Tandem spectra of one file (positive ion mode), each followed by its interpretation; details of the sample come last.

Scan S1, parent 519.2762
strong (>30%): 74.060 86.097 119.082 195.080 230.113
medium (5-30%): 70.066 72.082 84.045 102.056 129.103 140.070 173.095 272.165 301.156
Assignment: By mass alone: 129.103 C6H13N2O+, 102.056 C4H8NO2+, 86.097 C5H12N+, 84.045 C4H6NO+, 74.060 C3H8NO+, 72.082 C4H10N+, 70.066 C4H8N+. Commonly read as 86.097 (leucine or isoleucine immonium), 84.045 (glutamate or glutamine fragment), though other structures fit. Formula: undetermined. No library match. Elutes at 50 s.

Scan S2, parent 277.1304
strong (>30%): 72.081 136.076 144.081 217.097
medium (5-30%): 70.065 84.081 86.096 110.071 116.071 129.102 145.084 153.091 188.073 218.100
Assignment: By mass alone: 144.081 C10H10N+, 116.071 C5H10NO2+, 86.096 C5H12N+, 84.081 C5H10N+, 72.081 C4H10N+, 70.065 C4H8N+. Formula: undetermined. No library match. Elutes at 62 s.

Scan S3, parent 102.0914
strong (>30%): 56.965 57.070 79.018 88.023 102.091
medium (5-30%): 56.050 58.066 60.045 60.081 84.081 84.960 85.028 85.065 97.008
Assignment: Neutral losses: H2O to 84.081, C3H6 to 60.045, CH3NO to 57.070, C2H6O to 56.050. Fragment formulas: 84.081 C5H10N+, 60.045 C2H6NO+, 57.070 C4H9+, 56.050 C3H6N+. Ion formula probably C5H12NO+. Elutes at 54 s.

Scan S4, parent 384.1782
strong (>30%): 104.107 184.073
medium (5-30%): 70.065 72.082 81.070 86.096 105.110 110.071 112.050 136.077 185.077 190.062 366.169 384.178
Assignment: Fragments: 366.169 C15H29NO7P+, 190.062 C7H13NO3P+, 184.073 C5H15NO4P+, 104.107 C5H14NO+, 86.096 C5H12N+, 70.065 C4H8N+. A weak lead: LPC 7:1;O, C15H30NO8P, [M+H]+. Elutes at 68 s.

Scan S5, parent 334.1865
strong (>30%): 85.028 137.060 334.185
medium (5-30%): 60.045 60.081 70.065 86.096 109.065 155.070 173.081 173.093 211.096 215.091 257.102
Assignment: Probably CAR 8:1;O3, C15H27NO7, as [M+H]+. Elutes at 44 s.

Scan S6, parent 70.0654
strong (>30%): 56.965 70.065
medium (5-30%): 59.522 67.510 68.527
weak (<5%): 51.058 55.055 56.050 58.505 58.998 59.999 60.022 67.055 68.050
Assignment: Ion formula probably C4H8N+. May be an in-source fragment. Elutes at 18 s.

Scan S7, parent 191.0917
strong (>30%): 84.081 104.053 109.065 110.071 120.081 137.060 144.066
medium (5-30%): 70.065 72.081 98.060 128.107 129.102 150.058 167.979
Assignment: Neutral losses: 3 H2O to 137.060. By mass alone: 144.066 C6H10NO3+, 120.081 C8H10N+, 84.081 C5H10N+, 72.081 C4H10N+, 70.065 C4H8N+. Commonly read as 120.081 (phenylalanine immonium), 84.081 (lysine or pipecolate immonium), 70.065 (proline immonium), though other structures fit. Formula: undetermined. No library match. Elutes at 70 s.

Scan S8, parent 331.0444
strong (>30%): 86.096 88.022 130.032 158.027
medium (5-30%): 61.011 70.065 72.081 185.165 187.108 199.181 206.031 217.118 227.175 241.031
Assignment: Fragments: 158.027 C6H8NO2S+, 130.032 C5H8NOS+, 88.022 C3H6NS+, 86.096 C5H12N+, 70.065 C4H8N+, 61.011 C2H5S+. [M+H]+ of C9H18N2O5S3; best candidate, uncertain: CSCSCC(NC(C)=O)C(=O)NCCS(=O)(=O)O. Class: Carboxylic acids and derivatives. Elutes at 69 s.
Ranked candidates for C9H18N2O5S3 [M+H]+: 0.50 CSCSCC(NC(C)=O)C(=O)NCCS(=O)(=O)O; 0.50 not listed

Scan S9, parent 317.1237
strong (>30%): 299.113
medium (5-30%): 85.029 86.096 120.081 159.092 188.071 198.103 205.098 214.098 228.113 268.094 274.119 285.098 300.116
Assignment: Neutral losses: H2O to 299.113, CH4O to 285.098, HNCO to 274.119. C15H17N4O4+; most likely C15H16N4O4 as [M+H]+. No structure assigned. Elutes at 153 s.

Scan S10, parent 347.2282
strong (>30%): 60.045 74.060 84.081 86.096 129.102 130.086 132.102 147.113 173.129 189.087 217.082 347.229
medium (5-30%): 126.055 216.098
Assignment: Fragments: 173.129 C8H17N2O2+, 147.113 C6H15N2O2+, 86.096 C5H12N+. C15H31N4O5+; most likely C15H30N4O5 as [M+H]+. No structure assigned. Elutes at 57 s.

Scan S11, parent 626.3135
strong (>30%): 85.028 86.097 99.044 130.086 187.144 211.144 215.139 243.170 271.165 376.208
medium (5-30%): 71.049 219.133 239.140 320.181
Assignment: By mass alone: 86.097 C5H12N+, 85.028 C4H5O2+. Commonly read as 86.097 (leucine or isoleucine immonium), though other structures fit. Formula: undetermined. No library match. Elutes at 63 s.

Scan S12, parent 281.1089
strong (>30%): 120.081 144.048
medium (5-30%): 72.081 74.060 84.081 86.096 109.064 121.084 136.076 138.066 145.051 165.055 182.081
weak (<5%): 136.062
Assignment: By mass alone: 120.081 C8H10N+, 86.096 C5H12N+, 84.081 C5H10N+, 74.060 C3H8NO+, 72.081 C4H10N+. Commonly read as 120.081 (phenylalanine immonium), though other structures fit. Formula: undetermined. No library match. Elutes at 35 s.

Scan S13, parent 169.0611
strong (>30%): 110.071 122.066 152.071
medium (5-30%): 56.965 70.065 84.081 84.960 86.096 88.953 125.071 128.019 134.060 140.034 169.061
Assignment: By mass alone: 140.034 C6H6NO3+, 70.065 C4H8N+. Formula: undetermined. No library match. Elutes at 34 s.

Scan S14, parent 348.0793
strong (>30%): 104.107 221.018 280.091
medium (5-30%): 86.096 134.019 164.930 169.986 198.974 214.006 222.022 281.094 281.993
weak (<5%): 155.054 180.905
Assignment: By mass alone: 104.107 C5H14NO+, 86.096 C5H12N+. Commonly read as 104.107 (choline), though other structures fit. Candidate ion formulas, none certain: C10H24NO6P2S+ (83% of fragment height). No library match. Elutes at 20 s.

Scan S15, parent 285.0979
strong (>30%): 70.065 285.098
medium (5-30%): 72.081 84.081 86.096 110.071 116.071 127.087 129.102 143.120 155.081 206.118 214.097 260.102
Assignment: By mass alone: 116.071 C5H10NO2+, 86.096 C5H12N+, 84.081 C5H10N+, 72.081 C4H10N+, 70.065 C4H8N+. Commonly read as 86.096 (leucine or isoleucine immonium), 84.081 (lysine or pipecolate immonium), 70.065 (proline immonium), though other structures fit. Candidate ion formulas, none certain: C14H13N4O3+ (72% of fragment height). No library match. Elutes at 98 s.

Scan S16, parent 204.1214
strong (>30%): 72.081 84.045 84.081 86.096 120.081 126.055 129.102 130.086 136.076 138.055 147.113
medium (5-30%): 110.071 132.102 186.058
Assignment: By mass alone: 86.096 C5H12N+, 84.081 C5H10N+, 84.045 C4H6NO+, 72.081 C4H10N+. Commonly read as 86.096 (leucine or isoleucine immonium), 84.081 (lysine or pipecolate immonium), 84.045 (glutamate or glutamine fragment), though other structures fit. Formula: undetermined. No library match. Elutes at 60 s.

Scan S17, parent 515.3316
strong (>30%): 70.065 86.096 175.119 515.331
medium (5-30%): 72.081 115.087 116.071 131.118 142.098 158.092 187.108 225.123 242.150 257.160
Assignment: Main product ions: 175.119 C6H15N4O2+, 131.118 C6H15N2O+, 86.096 C5H12N+, 70.065 C4H8N+. Ion formula probably C22H43N8O6+. Elutes at 107 s.

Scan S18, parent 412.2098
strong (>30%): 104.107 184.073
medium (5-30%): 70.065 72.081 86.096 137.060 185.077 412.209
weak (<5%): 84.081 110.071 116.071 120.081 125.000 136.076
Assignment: Assigned ions: 184.073 C5H15NO4P+, 137.060 C8H9O2+, 104.107 C5H14NO+, 86.096 C5H12N+, 72.081 C4H10N+, 70.065 C4H8N+. A weak lead: LPC 9:1;O, C17H34NO8P, [M+H]+. Elutes at 135 s.

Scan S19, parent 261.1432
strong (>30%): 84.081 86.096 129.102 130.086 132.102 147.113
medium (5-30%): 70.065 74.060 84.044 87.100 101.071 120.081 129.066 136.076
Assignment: Neutral losses: C5H7NO3 to 132.102, C5H8O4 to 129.102. C11H21N2O5+; most likely C11H20N2O5 as [M+H]+. No structure assigned. A better scan would help confirm this. Elutes at 63 s.
Ranked candidates for C11H20N2O5 [M+H]+: 0.14 Glu-Leu, CC(C)CC(NC(=O)C(N)CCC(=O)O)C(=O)O; 0.07 glutamylisoleucine, CCC(C)C(NC(=O)C(N)CCC(=O)O)C(=O)O; 0.79 not listed

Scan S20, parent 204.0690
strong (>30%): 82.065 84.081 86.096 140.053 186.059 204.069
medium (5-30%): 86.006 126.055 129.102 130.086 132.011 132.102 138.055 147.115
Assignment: Neutral losses: H2O to 186.059, CH2O2 + H2O to 140.053. Ion formula probably C8H14NO3S+. Elutes at 52 s.

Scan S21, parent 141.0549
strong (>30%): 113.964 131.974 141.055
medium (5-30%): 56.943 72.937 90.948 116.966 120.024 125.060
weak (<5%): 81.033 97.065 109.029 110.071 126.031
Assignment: Fragments: 109.029 C6H5O2+, 97.065 C6H9O+, 81.033 C5H5O+. C7H9O3+; most likely C7H8O3 as [M+H]+. No structure assigned. Some main peaks are unassigned, so the spectrum may be mixed. Elutes at 91 s.

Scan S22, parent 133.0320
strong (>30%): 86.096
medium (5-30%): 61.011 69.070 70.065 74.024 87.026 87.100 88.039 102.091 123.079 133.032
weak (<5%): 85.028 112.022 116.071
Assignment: Neutral losses: CH2O2 to 87.026. By mass alone: 69.070 C5H9+. Formula: undetermined. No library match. Elutes at 24 s.

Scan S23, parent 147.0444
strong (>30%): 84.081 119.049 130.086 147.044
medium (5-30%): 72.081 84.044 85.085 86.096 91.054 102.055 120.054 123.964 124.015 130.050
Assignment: Neutral losses: CO to 119.049. By mass alone: 91.054 C7H7+, 84.081 C5H10N+, 84.044 C4H6NO+, 72.081 C4H10N+. Commonly read as 91.054 (benzyl or tropylium), 84.081 (lysine or pipecolate immonium), 84.044 (glutamate or glutamine fragment), though other structures fit. Formula: undetermined. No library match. Elutes at 118 s.

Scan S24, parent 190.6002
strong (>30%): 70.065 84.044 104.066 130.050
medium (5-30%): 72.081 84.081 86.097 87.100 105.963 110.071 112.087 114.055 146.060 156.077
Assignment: Formula: undetermined. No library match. Elutes at 38 s.

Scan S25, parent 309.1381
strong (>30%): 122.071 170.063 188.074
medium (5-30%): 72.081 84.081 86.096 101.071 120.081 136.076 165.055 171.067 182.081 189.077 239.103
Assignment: Assigned ions: 188.074 C8H14NO2S+, 170.063 C8H12NOS+, 136.076 C8H10NO+, 122.071 C6H8N3+, 120.081 C8H10N+, 72.081 C4H10N+. [M]+ of C14H21N4O2S; best candidate, uncertain: Cc1ncc(C[n+]2c(CCO)sc(CCO)c2C)c(N)n1. Class: Diazines. Elutes at 38 s.
Ranked candidates for C14H21N4O2S [M]+: 0.54 Cc1ncc(C[n+]2c(CCO)sc(CCO)c2C)c(N)n1; 0.03 Cc1ncc(C[n+]2c(C(C)O)sc(CCO)c2C)c(N)n1; 0.43 not listed

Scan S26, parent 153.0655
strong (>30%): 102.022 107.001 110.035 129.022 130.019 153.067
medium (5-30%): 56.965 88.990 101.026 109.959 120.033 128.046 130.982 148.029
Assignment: Ion formula probably C7H9N2O2+. Elutes at 29 s.

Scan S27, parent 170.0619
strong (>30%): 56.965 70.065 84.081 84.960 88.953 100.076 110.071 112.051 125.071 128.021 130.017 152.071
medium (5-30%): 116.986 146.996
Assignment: By mass alone: 84.081 C5H10N+, 70.065 C4H8N+. Commonly read as 84.081 (lysine or pipecolate immonium), 70.065 (proline immonium), though other structures fit. Formula: undetermined. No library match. Elutes at 23 s.

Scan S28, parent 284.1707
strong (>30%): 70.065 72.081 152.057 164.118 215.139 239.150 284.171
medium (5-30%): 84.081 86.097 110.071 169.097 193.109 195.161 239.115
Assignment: Neutral losses: CH3NO to 239.150, C3H9NO2 to 193.109. Peaks explained: 239.150 C11H19N4O2+, 215.139 C10H19N2O3+, 72.081 C4H10N+, 70.065 C4H8N+. Ion formula probably C12H22N5O3+. Elutes at 39 s.

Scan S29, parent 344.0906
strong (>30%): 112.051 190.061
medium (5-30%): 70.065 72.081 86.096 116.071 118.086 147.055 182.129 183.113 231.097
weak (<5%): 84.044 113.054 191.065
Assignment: By mass alone: 118.086 C5H12NO2+, 116.071 C5H10NO2+, 86.096 C5H12N+, 72.081 C4H10N+, 70.065 C4H8N+. Commonly read as 86.096 (leucine or isoleucine immonium), though other structures fit. Candidate ion formulas, none certain: C13H18N3O6S+ (93% of fragment height). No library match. Elutes at 56 s.

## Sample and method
Organism or sample type: Mus musculus
Acquired on: Q-Exactive
Preparation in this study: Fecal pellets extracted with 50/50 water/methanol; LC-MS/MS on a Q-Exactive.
Sample metadata: treatment: room air control; dose: 4 weeks; time: collection 4; latitude and longitude as deposited: 32.84 N, 117.26 W; extract: 50/50 water/methanol; setting: On counter; medium: high-fat diet; genotype: LDLR knockout; cage: 12; material: feces
Title: Mouse Fecal Metabolites
Tags: Mouse, Fecal, Feces
